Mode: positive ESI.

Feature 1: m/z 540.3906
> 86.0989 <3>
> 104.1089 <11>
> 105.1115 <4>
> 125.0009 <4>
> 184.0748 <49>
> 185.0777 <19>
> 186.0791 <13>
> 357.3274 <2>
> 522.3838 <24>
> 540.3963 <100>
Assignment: Best ion formula, uncertain: C27H57NO7P+. What was isolated is the M+2 isotope of that ion. Retention 544 s.

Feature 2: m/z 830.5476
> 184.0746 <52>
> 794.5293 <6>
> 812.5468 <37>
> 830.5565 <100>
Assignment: Losses from the precursor: H2O to 812.5468, 2 H2O to 794.5293. No confident formula. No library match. Retention 544 s.

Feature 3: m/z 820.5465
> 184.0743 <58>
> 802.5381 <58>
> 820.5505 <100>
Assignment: Likely the lipid PC 38:7;O (C46H78NO9P, [M+H]+). Confidence 0.80. Retention 548 s.
Peak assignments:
- 820.5505 C46H79NO9P+ (precursor)
- 802.5381 C46H77NO8P+ (loss of H2O)
- 184.0743 C5H15NO4P+

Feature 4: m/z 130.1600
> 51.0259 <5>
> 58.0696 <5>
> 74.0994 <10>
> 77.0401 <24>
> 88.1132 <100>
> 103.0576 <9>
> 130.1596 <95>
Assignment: Best ion formula, uncertain: C8H20N+. Class: Organonitrogen compounds. Confidence 0.79. Retention 549 s.
Peak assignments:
- 130.1596 C8H20N+ (precursor)
- 88.1132 C5H14N+ (loss of C3H6)

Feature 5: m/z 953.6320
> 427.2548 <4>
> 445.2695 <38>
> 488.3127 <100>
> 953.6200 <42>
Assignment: Tentatively the lipid LPE O-18:1 (C23H48NO6P, [2M+Na]+). This ion alone may not settle the call. Confidence 0.67. Retention 552 s.

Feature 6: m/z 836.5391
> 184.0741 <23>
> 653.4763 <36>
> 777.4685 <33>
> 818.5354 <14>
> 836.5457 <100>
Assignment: Likely the lipid PC 36:4;O2 (C44H80NO10P, [M+Na]+). This ion alone may not settle the call. Confidence 0.78. Retention 555 s.
Peak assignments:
- 836.5457 C44H80NNaO10P+ (precursor)
- 818.5354 C44H78NNaO9P+ (loss of H2O)
- 777.4685 C41H71NaO10P+ (loss of C3H9N)

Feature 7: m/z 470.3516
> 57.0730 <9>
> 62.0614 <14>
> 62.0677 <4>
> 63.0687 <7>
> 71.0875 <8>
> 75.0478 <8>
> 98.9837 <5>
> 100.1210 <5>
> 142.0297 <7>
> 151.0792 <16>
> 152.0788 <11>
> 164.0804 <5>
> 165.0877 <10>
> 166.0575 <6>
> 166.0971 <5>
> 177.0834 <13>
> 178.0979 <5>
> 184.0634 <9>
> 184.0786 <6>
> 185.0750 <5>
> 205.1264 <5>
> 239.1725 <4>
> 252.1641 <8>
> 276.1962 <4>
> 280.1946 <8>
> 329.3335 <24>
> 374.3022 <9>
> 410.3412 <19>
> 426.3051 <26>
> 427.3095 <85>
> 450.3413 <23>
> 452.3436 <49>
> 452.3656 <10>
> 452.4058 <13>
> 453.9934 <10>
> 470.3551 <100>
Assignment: Best ion formula, uncertain: C23H51NO6P+. What was isolated is the M+2 isotope of that ion. Retention 556 s.

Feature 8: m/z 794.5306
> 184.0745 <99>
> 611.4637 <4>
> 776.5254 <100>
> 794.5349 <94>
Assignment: Likely the lipid PC 36:6;O (C44H76NO9P, [M+H]+). Confidence 0.85. Retention 558 s.
Peak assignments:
- 794.5349 C44H77NO9P+ (precursor)
- 776.5254 C44H75NO8P+ (loss of H2O)
- 184.0745 C5H15NO4P+

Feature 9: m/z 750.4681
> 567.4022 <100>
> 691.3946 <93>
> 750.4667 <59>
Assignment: Losses from the precursor: C3H9N to 691.3946. Tentative formulas, best first: C41H69NO9P+ (89% of fragment height). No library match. Retention 558 s.

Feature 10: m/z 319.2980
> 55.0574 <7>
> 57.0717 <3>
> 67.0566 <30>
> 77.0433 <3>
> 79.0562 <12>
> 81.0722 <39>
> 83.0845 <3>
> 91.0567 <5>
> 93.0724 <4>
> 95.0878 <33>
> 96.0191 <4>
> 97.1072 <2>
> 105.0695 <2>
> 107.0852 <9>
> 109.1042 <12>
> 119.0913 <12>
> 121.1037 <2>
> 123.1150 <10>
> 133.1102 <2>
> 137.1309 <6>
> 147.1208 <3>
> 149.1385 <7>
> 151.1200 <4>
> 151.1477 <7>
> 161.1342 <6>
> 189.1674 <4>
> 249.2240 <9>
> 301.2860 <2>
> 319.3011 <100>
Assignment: The ion is C22H39O+. This ion alone may not settle the call. Much of the strong signal is not assigned to this ion. Retention 566 s.

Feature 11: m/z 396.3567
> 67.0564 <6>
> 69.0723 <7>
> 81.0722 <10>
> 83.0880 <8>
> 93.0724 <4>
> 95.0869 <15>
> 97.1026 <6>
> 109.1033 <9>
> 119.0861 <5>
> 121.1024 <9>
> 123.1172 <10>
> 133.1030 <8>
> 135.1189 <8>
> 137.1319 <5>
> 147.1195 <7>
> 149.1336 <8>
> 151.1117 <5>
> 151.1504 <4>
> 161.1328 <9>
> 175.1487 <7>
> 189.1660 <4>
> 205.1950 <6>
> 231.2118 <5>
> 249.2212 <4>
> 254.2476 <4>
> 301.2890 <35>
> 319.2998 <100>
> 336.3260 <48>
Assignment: Low-mass fragments fit 149.1336 C11H17+, 123.1172 C9H15+, 121.1024 C9H13+, 97.1026 C7H13+, 95.0869 C7H11+. Tentative formulas, best first: C23H46N3O2+ (72% of fragment height). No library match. Retention 566 s.

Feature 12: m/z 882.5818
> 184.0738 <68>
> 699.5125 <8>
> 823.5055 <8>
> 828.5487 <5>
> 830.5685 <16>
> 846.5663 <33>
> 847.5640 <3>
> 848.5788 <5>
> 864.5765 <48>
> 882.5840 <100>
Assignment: Tentatively the lipid PC 40:6;O3 (C48H84NO11P, [M+H]+). This ion alone may not settle the call. Confidence 0.70. Retention 569 s.
Peak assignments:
- 882.5840 C48H85NO11P+ (precursor)
- 864.5765 C48H83NO10P+ (loss of H2O)
- 846.5663 C48H81NO9P+ (loss of 2 H2O)
- 828.5487 C44H79NO11P+ (loss of C4H6)
- 184.0738 C5H15NO4P+

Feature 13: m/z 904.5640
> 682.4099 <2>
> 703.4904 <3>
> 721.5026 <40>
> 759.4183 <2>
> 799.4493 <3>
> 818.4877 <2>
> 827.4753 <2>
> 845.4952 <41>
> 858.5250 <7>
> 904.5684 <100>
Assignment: Likely the lipid PC 40:6;O3 (C48H84NO11P, [M+Na]+). Confidence 0.75. Retention 570 s.
Peak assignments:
- 904.5684 C48H84NNaO11P+ (precursor)
- 858.5250 C46H78NNaO10P+ (loss of C2H6O)
- 845.4952 C45H75NaO11P+ (loss of C3H9N)
- 759.4183 C40H65NaO10P+

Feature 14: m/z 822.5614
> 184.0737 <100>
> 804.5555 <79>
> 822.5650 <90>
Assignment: Likely the lipid PC 38:6;O (C46H80NO9P, [M+H]+). Confidence 0.81. Retention 570 s.
Peak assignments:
- 822.5650 C46H81NO9P+ (precursor)
- 804.5555 C46H79NO8P+ (loss of H2O)
- 184.0737 C5H15NO4P+

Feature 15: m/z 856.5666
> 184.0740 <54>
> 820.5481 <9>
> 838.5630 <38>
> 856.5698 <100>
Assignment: Losses from the precursor: H2O to 838.5630, 2 H2O to 820.5481. No confident formula. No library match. Retention 574 s.

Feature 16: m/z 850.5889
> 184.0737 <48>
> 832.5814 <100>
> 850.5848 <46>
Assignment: Likely the lipid PC 40:6;O (C48H84NO9P, [M+H]+). Confidence 0.86. Retention 576 s.
Peak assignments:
- 832.5814 C48H83NO8P+ (loss of H2O)
- 184.0737 C5H15NO4P+

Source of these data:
Source: Homo sapiens
Mass spectrometer: Q-Tof Premier
Study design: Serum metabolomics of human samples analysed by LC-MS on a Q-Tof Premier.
Material: serum
Method: Q-Tof Premier
Dataset: serum metabolomics
Keywords: serum, metabolomics
